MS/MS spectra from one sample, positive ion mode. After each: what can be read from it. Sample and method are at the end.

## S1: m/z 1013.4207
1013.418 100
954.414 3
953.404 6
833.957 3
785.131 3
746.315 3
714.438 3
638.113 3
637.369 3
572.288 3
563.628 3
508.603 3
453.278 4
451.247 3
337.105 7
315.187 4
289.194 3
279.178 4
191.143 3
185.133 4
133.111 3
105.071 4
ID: Tentative composition C46H70NaO23+. A better scan would help confirm this. Observed at 6.2 min.

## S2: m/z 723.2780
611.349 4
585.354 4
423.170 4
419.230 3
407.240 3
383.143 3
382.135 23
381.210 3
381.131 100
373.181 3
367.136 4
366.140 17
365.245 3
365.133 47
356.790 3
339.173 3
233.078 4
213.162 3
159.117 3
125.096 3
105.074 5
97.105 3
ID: Tentative composition C40H44NaO11+. A better scan would help confirm this. Observed at 6.2 min.
Annotated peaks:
- 365.133: C29H17+
- 366.140: C29H18+•
- 423.170: C30H24NaO+

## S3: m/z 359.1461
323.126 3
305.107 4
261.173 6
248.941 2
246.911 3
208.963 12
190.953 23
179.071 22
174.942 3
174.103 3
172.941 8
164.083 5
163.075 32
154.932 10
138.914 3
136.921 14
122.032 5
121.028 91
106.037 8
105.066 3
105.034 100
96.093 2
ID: Ion C20H23O6+, likely [M+H]+ of C20H22O6; structure open. A better scan would help confirm this. Observed at 6.2 min.
Annotated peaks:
- 105.034: C7H5O+
- 121.028: C7H5O2+
- 163.075: C10H11O2+
- 179.071: C10H11O3+

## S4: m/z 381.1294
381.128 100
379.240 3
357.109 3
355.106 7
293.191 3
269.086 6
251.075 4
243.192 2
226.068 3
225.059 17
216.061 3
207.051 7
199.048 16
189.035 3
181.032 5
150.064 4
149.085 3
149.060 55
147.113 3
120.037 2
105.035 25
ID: Composition C20H22NaO6+; not identified further. A better scan would help confirm this. Observed at 6.4 min.

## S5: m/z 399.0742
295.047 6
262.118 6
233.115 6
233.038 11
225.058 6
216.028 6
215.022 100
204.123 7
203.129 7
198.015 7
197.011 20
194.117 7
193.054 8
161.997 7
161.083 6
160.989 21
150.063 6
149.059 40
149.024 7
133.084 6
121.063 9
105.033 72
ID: Tentative composition C18H15N4O5S+. Observed at 6.5 min.
Annotated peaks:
- 105.033: C7H5O+
- 149.059: C9H9O2+
- 160.989: C5H5O4S+
- 161.997: C3H4N3O3S+
- 193.054: C8H9N4S+
- 233.038: C11H9N2O2S+

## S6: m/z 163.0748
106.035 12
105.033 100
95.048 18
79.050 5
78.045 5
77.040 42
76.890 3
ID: Composition C10H11O2+; not identified further. A better scan would help confirm this. Observed at 6.9 min.
Chance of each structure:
- Benzoylacetone, CC(=O)CC(=O)c1ccccc1 as [M+H]+ (0.30)
- 2-hydroxypropyl benzoate, CC(O)COC(=O)c1ccccc1 as [M+H-H2O]+ (0.05)
- Allyl benzoate, C=CCOC(=O)c1ccccc1 as [M+H]+ (0.03)
- something else (0.62)
Annotated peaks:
- 95.048: C6H7O+
- 105.033: C7H5O+

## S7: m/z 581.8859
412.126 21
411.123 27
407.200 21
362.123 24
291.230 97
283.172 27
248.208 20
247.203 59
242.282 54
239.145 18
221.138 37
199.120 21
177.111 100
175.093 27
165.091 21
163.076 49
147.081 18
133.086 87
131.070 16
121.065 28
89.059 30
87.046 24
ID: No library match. No formula scored well. Fragments with one fitting formula: 165.091 C10H13O2+, 133.086 C6H13O3+, 131.070 C6H11O3+, 89.059 C4H9O2+. Observed at 7.1 min.

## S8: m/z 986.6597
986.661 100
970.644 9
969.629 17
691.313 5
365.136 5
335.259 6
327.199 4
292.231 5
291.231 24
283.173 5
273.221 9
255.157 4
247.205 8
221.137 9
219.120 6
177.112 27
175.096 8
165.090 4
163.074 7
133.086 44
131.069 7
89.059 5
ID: Tentative composition C49H96NO18+. Observed at 7.1 min.
Chance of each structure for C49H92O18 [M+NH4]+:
- CCCCCCCCCc1ccc(OCCOCCOCCOCCOCCOCCOCCOCCOCCOCCOCCOCCOCCOCCOCCOCCOCCO)cc1 (0.27)
- something else (0.73)
Annotated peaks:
- 89.059: C4H9O2+
- 133.086: C6H13O3+
- 165.090: C10H13O2+
- 175.096: C8H15O4+
- 177.112: C8H17O4+
- 221.137: C10H21O5+
- 247.205: C17H27O+
- 273.221: C19H29O+
- 291.231: C19H31O2+
- 335.259: C21H35O3+
- 365.136: C22H21O5+
- 969.629: C49H93O18+
- 986.661: precursor

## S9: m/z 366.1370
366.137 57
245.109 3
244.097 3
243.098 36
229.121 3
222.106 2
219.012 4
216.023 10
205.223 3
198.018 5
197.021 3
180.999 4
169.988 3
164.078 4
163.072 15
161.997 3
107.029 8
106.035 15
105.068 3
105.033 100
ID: Tentative composition C14H24NO10+. May be an in-source fragment. Observed at 7.1 min.
Annotated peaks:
- 105.033: C7H5O+
- 366.137: precursor

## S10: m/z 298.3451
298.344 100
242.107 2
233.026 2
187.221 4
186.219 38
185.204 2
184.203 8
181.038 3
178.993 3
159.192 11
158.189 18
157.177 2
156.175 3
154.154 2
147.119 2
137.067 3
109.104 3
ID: Composition C20H44N+; not identified further. A better scan would help confirm this. Observed at 7.1 min.

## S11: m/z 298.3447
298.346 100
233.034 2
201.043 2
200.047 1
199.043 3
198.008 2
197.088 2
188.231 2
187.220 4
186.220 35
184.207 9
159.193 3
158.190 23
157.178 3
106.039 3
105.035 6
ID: Composition C20H44N+; not identified further. A better scan would help confirm this. Observed at 7.2 min.
Annotated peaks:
- 158.190: C10H24N+
- 186.220: C12H28N+
- 298.346: precursor

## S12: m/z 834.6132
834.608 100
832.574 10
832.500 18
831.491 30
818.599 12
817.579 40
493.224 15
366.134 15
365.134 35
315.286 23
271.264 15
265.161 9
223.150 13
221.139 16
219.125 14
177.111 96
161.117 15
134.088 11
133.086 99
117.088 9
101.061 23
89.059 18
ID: Tentative composition C41H88NO15+. Observed at 7.3 min.
Chance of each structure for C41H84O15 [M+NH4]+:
- CCCCCCCCCCCCCOCCOCCOCCOCCOCCOCCOCCOCCOCCOCCOCCOCCOCCOCCO (0.19)
- something else (0.81)
Annotated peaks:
- 89.059: C4H9O2+
- 133.086: C6H13O3+
- 161.117: C8H17O3+
- 177.111: C8H17O4+
- 219.125: C13H17NO2+•
- 221.139: C13H19NO2+•
- 271.264: C17H35O2+
- 834.608: precursor

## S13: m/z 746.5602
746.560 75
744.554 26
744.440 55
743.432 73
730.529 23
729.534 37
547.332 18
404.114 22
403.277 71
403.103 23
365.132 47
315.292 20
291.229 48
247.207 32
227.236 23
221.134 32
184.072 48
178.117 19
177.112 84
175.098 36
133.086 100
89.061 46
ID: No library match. No formula scored well. Mass differences fit NH3 to 729.534. Fragments with one fitting formula: 133.086 C6H13O3+. Observed at 7.3 min.

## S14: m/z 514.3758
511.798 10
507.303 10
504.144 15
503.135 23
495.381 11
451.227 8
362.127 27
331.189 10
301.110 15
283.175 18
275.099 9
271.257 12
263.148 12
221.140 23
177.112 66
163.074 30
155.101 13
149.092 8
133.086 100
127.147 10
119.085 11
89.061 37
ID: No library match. No formula scored well. Fragments with one fitting formula: 133.086 C6H13O3+, 119.085 C9H11+. Observed at 7.3 min.

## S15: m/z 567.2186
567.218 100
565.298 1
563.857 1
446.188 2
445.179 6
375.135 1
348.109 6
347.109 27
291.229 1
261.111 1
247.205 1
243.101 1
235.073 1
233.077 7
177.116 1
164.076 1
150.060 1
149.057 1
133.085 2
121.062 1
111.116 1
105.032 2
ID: Ion C29H36NaO10+, likely [M+Na]+ of C29H36O10; structure open. Observed at 7.3 min.
Annotated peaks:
- 105.032: C7H5O+
- 133.085: C6H13O3+
- 149.057: C7H10NaO2+
- 233.077: C11H14NaO4+
- 243.101: C15H15O3+
- 347.109: C16H20NaO7+
- 567.218: precursor

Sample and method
Organism or sample type: Homo sapiens
Instrument: maXis
Study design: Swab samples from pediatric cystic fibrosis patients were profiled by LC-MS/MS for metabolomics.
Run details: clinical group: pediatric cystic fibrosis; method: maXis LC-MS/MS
Data set: Pediatric CF samples
